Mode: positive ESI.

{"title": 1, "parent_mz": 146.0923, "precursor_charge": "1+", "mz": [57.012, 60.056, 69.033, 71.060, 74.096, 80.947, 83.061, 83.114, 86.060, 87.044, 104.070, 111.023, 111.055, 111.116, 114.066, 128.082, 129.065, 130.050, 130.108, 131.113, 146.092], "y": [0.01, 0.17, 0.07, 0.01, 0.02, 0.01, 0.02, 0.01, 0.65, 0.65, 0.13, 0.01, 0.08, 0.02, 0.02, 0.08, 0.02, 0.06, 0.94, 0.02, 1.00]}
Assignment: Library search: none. Formula: undetermined. Low-mass fragments fit 128.082 C5H10N3O+, 104.070 C4H10NO2+, 87.044 C4H7O2+, 86.060 C4H8NO+, 69.033 C4H5O+. RT 747 s.

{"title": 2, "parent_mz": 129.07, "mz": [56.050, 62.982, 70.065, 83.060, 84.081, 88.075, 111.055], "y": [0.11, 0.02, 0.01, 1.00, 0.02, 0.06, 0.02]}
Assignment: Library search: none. Formula: undetermined. RT 747 s.

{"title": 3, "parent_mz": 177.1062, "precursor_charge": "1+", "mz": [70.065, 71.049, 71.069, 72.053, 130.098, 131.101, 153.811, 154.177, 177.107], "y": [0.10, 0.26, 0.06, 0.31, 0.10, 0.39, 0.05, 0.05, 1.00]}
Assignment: Ion formula C6H14N3O3+; adduct and structure open. The selected precursor is its M+1 isotope peak. RT 748 s.

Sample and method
Source: Homo sapiens
MS platform: Q Exactive
Study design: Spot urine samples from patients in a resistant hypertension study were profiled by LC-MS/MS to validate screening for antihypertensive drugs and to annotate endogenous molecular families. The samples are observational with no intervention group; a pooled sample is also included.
Run details: material: urine; smoking: ExSmoker; extract: chloroform/methanol/water (1:3:1); clinical group: resistant hypertension patients; method: pHILIC, Q Exactive, positive mode MS/MS
Dataset: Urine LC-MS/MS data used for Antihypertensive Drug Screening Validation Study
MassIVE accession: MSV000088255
